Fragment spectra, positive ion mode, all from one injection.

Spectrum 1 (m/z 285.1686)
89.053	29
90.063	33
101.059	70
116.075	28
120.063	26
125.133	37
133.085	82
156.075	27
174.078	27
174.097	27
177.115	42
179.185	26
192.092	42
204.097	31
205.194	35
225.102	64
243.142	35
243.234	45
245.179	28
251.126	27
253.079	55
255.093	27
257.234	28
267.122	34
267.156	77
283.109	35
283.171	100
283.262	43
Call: Fragments with one fitting formula: 125.133 C9H17+. It comes off at 126 s.

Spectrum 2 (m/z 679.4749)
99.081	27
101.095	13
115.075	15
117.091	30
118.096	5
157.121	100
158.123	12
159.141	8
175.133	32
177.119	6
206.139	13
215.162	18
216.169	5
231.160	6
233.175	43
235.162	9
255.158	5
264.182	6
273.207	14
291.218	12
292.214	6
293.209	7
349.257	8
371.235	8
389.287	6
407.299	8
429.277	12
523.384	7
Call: Fragments with one fitting formula: 117.091 C6H13O2+, 99.081 C6H11O+. It comes off at 534 s.

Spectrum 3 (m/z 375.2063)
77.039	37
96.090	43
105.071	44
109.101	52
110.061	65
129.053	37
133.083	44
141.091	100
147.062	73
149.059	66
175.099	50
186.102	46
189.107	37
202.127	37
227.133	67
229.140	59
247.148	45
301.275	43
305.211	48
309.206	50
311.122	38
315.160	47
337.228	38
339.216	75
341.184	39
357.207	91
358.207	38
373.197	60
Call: Fragments with one fitting formula: 109.101 C8H13+, 77.039 C6H5+. It comes off at 256 s.

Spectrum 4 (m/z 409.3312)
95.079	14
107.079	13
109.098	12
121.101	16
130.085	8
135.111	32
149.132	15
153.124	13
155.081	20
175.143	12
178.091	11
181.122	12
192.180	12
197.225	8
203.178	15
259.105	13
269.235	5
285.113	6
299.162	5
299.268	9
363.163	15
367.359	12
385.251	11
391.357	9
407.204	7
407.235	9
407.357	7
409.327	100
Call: Fragments with one fitting formula: 149.132 C11H17+, 121.101 C9H13+. It comes off at 498 s.

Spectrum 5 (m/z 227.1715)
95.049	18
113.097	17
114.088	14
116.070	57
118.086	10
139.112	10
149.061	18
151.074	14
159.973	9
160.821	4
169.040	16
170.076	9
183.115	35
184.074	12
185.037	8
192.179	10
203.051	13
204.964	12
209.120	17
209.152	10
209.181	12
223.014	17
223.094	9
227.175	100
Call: Fragments with one fitting formula: 118.086 C5H12NO2+. It comes off at 52 s.

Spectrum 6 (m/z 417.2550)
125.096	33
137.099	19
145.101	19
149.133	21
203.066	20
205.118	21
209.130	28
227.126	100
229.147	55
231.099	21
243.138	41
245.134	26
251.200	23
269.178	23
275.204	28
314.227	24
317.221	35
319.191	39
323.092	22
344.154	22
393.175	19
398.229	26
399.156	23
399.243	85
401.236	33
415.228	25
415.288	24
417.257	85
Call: Precursor loses H2O to 399.243. Fragments with one fitting formula: 145.101 C11H13+. It comes off at 292 s.

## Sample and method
Acquired on: maXis
Run type: blank
Study: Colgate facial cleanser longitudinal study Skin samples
